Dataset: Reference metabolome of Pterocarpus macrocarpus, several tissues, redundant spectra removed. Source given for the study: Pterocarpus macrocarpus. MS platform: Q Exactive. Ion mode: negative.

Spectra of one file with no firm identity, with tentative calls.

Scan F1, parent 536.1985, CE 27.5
341.1087: 100.0, 194.0821: 67.3 C10H12NO3-, 89.0244: 50.2 C3H5O3-, 59.0138: 39.0 C2H3O2-, 179.0561: 26.7 C6H11O6-, 71.0138: 25.8 C3H3O2-, 163.0402: 21.0 C9H7O3-, 119.0351: 16.7 C4H7O4-
119.0501: 16.5 C8H7O-, 113.0246: 14.0 C5H5O3-, 101.0244: 13.5 C4H5O3-, 86.0248: 9.4 C3H4NO2-, 339.0721: 5.6, 161.0455: 5.3 C6H9O5-
Assignment: Ion formula probably C22H34NO14-.

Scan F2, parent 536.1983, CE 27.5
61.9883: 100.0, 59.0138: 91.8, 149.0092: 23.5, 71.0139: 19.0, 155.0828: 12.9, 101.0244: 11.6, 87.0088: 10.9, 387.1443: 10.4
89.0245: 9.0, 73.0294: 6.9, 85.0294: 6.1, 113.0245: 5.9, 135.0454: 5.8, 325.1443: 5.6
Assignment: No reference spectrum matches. No confident formula. Small ions: 155.0828 C7H11N2O2-, 113.0245 C5H5O3-, 101.0244 C4H5O3-, 89.0245 C3H5O3-, 87.0088 C3H3O3-, 85.0294 C4H5O2-, 73.0294 C3H5O2-, 71.0139 C3H3O2-, 59.0138 C2H3O2-.

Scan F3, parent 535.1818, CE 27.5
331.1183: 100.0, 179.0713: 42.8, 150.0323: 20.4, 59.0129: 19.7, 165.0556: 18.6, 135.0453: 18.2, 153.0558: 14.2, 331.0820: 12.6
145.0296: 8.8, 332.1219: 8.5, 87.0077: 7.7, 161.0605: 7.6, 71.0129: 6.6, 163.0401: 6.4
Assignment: Likely formula C26H32O12 ([M-H]-, ion C26H31O12-).

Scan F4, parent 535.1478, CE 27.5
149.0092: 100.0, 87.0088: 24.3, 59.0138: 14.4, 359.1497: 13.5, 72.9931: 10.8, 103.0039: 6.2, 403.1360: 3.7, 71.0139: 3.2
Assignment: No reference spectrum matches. No confident formula. Small ions: 103.0039 C3H3O4-, 87.0088 C3H3O3-, 72.9931 C2HO3-, 59.0138 C2H3O2-.

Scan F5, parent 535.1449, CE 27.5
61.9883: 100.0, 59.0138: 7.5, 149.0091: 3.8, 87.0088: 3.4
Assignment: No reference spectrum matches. Candidate ion formulas, none certain: C19H28N4O12P- (score 0.19, explains 92%). Small ions: 59.0138 C2H3O2-.

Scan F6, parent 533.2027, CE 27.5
371.1499: 100.0, 149.0608: 24.9 C9H9O2-, 219.1026: 24.6 C13H15O3-, 150.0323: 18.1 C8H6O3-•, 135.0454: 16.5 C8H7O2-, 533.2032: 14.9 C27H33O11- precursor, 165.0558: 11.8 C9H9O3-, 123.0453: 10.7 C7H7O2-
193.0871: 8.5 C11H13O3-, 372.1532: 8.3, 59.0138: 7.7 C2H3O2-, 286.0844: 6.5, 301.1082: 5.7 C17H17O5-, 121.0297: 4.5 C7H5O2-
Assignment: Likely formula C27H34O11 ([M-H]-, ion C27H33O11-).

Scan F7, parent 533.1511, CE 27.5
339.0719: 100.0, 135.0453: 32.2 C8H7O2-, 149.0608: 17.2 C9H9O2-, 501.1252: 16.6 C21H25O14-, 221.0456: 16.5 C11H9O5-, 109.0295: 15.6 C6H5O2-, 217.0506: 12.8 C12H9O4-, 175.0401: 12.7 C10H7O3-
189.0556: 11.3 C11H9O3-, 193.0507: 11.0 C10H9O4-, 235.0610: 10.1 C12H11O5-, 147.0453: 9.7 C9H7O2-, 533.1533: 8.7 C22H29O15- precursor, 152.0115: 7.6
Assignment: Ion formula probably C22H29O15-.

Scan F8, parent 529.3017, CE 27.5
293.2122: 100.0 C18H29O3-, 253.0928: 37.4 C9H17O8-, 59.0138: 10.7 C2H3O2-, 101.0244: 9.1 C4H5O3-, 195.1389: 8.9 C12H19O2-, 71.0138: 8.2 C3H3O2-, 89.0244: 7.8 C3H5O3-, 294.2154: 7.0
223.1339: 6.2 C13H19O3-, 275.2015: 5.6 C18H27O2-, 113.0245: 4.1 C5H5O3-, 161.0456: 3.9
Assignment: A weak lead: MGMG 18:3;O, C27H46O10, [M-H]-.

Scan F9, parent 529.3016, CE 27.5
529.3016: 100.0 C27H45O10- precursor, 279.2329: 71.6 C18H31O2-, 113.0245: 34.0 C5H5O3-, 85.0296: 24.1 C4H5O2-, 71.0138: 19.5 C3H3O2-, 75.0088: 17.5 C2H3O3-, 59.0138: 15.1 C2H3O2-, 99.0089: 10.0 C4H3O3-
87.0087: 9.1 C3H3O3-, 267.0717: 9.0, 249.0611: 7.4, 72.9930: 6.6 C2HO3-, 280.2354: 5.8, 89.0245: 5.5 C3H5O3-
Assignment: [M-H]- of C27H46O10; a weak lead is CCCCCC=CCC=CCCCCCCCC(=O)OCC(O)COC1OC(C(=O)O)C(O)C(O)C1O or something close to it. Class: Fatty Acyls.
Ranked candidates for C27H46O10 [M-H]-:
  CCCCCC=CCC=CCCCCCCCC(=O)OCC(O)COC1OC(C(=O)O)C(O)C(O)C1O, p=37%
  something else, p=63%

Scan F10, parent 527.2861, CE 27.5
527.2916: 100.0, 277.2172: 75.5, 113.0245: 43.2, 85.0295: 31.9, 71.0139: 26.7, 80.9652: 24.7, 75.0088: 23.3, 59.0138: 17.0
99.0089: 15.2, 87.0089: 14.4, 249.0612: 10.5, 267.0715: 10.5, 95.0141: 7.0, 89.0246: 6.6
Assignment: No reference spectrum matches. No confident formula. Small ions: 113.0245 C5H5O3-, 99.0089 C4H3O3-, 95.0141 C5H3O2-, 89.0246 C3H5O3-, 87.0089 C3H3O3-, 85.0295 C4H5O2-, 75.0088 C2H3O3-, 71.0139 C3H3O2-, 59.0138 C2H3O2-.

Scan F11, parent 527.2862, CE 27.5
291.1966: 100.0 C18H27O3-, 253.0930: 16.1 C9H17O8-, 292.2001: 7.4, 111.0816: 7.0 C7H11O-, 59.0138: 6.0 C2H3O2-, 195.1390: 4.9 C12H19O2-, 71.0138: 4.4 C3H3O2-, 101.0245: 4.1 C4H5O3-
89.0244: 4.0 C3H5O3-
Assignment: Likely formula C27H44O10 ([M-H]-, ion C27H43O10-). Class: Fatty Acyls.

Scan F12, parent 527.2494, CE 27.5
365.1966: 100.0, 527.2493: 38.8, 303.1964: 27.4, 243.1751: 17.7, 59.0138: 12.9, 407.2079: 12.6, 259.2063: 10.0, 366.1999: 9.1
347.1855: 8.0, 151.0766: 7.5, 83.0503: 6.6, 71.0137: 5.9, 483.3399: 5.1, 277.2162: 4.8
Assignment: Likely formula C26H40O11 ([M-H]-, ion C26H39O11-).

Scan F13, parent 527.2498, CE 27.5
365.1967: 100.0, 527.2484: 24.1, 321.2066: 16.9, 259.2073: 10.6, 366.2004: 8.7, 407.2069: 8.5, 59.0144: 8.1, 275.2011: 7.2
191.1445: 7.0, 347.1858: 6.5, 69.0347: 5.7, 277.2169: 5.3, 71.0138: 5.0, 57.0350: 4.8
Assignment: Likely formula C26H40O11 ([M-H]-, ion C26H39O11-).

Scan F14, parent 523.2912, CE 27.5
523.2910: 100.0 C28H43O9- precursor, 59.0138: 86.0 C2H3O2-, 71.0138: 28.7 C3H3O2-, 101.0244: 21.4 C4H5O3-, 89.0244: 18.0 C3H5O3-, 73.0295: 16.5 C3H5O2-, 161.0244: 14.1 C9H5O3-, 113.0245: 10.2 C5H5O3-
135.0452: 7.9 C8H7O2-, 431.2435: 7.5, 85.0295: 7.4 C4H5O2-, 119.0350: 6.3 C4H7O4-, 83.0139: 5.3 C4H3O2-, 133.0296: 4.4 C8H5O2-
Assignment: Ion formula probably C28H43O9-.
Ranked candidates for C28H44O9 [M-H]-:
  Xylongoic acid C, CC(=O)OCC1OC(OCCC2(C)CCC3C(=CCC4C(C)(C(=O)O)CCCC34C)C2)C(O)C(O)C1O, p=8%
  CC(=O)OC1C(OCCC2(C)CCC3C(=CCC4C(C)(C(=O)O)CCCC34C)C2)OC(CO)C(O)C1O (in silico), p=7%
  C=CC(C)(CCC1C(=C)CCC2C(C)(C(=O)O)CCCC12C)OC1OC(CO)C(O)C(O)C1OC(C)=O (in silico), p=3%
  something else, p=82%

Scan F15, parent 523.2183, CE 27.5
523.2181: 100.0 C26H35O11- precursor, 361.1655: 95.4, 59.0138: 26.3 C2H3O2-, 165.0556: 24.1 C9H9O3-, 71.0139: 19.2 C3H3O2-, 122.0374: 13.7 C7H6O2-•, 121.0295: 13.2 C7H5O2-, 101.0245: 13.0 C4H5O3-
346.1415: 9.5, 362.1696: 8.6, 147.0454: 8.5 C9H7O2-, 179.0712: 8.1 C10H11O3-, 89.0244: 7.8 C3H5O3-, 391.2700: 7.8
Assignment: Composition C26H35O11-; not identified further.

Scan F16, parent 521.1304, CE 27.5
137.0244: 100.0 C7H5O3-, 93.0346: 39.9 C6H5O-, 145.0295: 24.6 C9H5O2-, 389.2544: 19.2, 345.1707: 14.3, 299.0771: 13.0 C13H15O8-, 473.1453: 11.7, 59.0138: 10.4 C2H3O2-
215.1285: 7.7, 307.0822: 6.6, 117.0346: 6.5 C8H5O-, 87.0087: 6.0 C3H3O3-, 327.1600: 5.8, 71.0138: 5.2 C3H3O2-
Assignment: Ion formula probably C24H25O13-.

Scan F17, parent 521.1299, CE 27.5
152.0115: 100.0 C7H4O4-•, 521.1298: 97.3 C24H25O13- precursor, 345.1706: 59.2, 108.0218: 54.3 C6H4O2-•, 61.9883: 51.8, 399.0934: 40.6 C17H19O11-, 59.0138: 35.5 C2H3O2-, 121.0296: 27.3 C7H5O2-
187.0398: 24.0 C11H7O3-, 71.0138: 23.2 C3H3O2-, 389.2544: 20.7, 101.0244: 20.6 C4H5O3-, 109.0297: 19.3 C6H5O2-, 327.1602: 18.2 C20H23O4-
Assignment: Ion formula probably C24H25O13-.

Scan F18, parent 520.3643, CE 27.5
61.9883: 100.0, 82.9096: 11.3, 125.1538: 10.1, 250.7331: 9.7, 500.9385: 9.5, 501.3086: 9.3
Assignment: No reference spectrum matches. Candidate ion formulas, none certain: C30H50NO6- (score 0.30, explains 39%).

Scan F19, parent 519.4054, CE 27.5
59.0138: 100.0 C2H3O2-, 243.1239: 9.2 C12H19O5-, 225.1127: 4.4, 152.9957: 3.8
Assignment: Ion formula probably C32H55O5-.

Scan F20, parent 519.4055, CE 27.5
59.0138: 100.0 C2H3O2-
Assignment: Ion formula probably C32H55O5-.

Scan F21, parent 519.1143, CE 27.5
315.0509: 100.0 C16H11O7-, 300.0275: 91.3 C15H8O7-•, 271.0247: 42.4, 255.0298: 18.2, 59.0138: 7.9 C2H3O2-, 299.0200: 7.0, 243.0299: 6.8 C13H7O5-, 316.0544: 5.8
301.0308: 5.6
Assignment: [M-H]- of C24H24O13; a weak lead is COc1cc(-c2oc3cc(O)cc(O)c3c(=O)c2OC2OC(CO)C(O)C(OC(C)=O)C2O)ccc1O or something close to it.

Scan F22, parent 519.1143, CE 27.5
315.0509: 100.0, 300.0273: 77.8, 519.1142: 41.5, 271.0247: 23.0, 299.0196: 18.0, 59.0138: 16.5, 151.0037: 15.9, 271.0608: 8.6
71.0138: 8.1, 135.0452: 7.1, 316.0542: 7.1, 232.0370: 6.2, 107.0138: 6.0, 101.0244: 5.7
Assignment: Composition C24H23O13-; not identified further.

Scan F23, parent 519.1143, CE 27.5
299.0197: 100.0, 271.0247: 69.8, 519.1144: 63.9 C24H23O13- precursor, 315.0511: 50.8 C16H11O7-, 300.0264: 22.3, 504.0913: 20.7 C23H20O13-•, 243.0297: 6.3 C13H7O5-, 199.0400: 5.1 C12H7O3-
272.0286: 4.4, 227.0350: 3.5, 316.0541: 3.1
Assignment: [M-H]- of C24H24O13; a weak lead is COc1cc(-c2oc3cc(O)cc(O)c3c(=O)c2OC2OC(CO)C(O)C(OC(C)=O)C2O)ccc1O or something close to it. Class: Flavonoids.

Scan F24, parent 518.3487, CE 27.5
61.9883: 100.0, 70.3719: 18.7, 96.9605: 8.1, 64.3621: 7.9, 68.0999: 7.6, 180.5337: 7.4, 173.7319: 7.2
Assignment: Ion formula probably C30H48NO6-.

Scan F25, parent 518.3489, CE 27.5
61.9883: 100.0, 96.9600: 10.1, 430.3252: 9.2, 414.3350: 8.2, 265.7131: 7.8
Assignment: Ion formula probably C30H48NO6-.

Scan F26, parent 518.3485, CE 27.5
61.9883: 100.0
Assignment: Ion formula probably C30H48NO6-.

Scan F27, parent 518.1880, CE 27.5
61.9883: 100.0, 59.0138: 58.9 C2H3O2-, 306.0765: 28.8, 101.0244: 14.7 C4H5O3-, 143.0459: 13.8, 73.0294: 13.3 C3H5O2-, 71.0138: 13.0 C3H3O2-, 299.0199: 11.1
128.0356: 10.1 C5H6NO3-, 113.0246: 8.8 C5H5O3-, 161.0455: 7.8 C6H9O5-, 272.0884: 7.7, 135.0456: 7.4 C8H7O2-, 271.0248: 7.1
Assignment: Ion formula probably C22H32NO13-.

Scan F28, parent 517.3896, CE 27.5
59.0138: 100.0 C2H3O2-, 277.2178: 5.7 C18H29O2-
Assignment: Ion formula probably C32H53O5-.

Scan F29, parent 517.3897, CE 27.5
59.0138: 100.0 C2H3O2-, 78.9591: 3.6, 152.9961: 3.3
Assignment: Ion formula probably C32H53O5-.
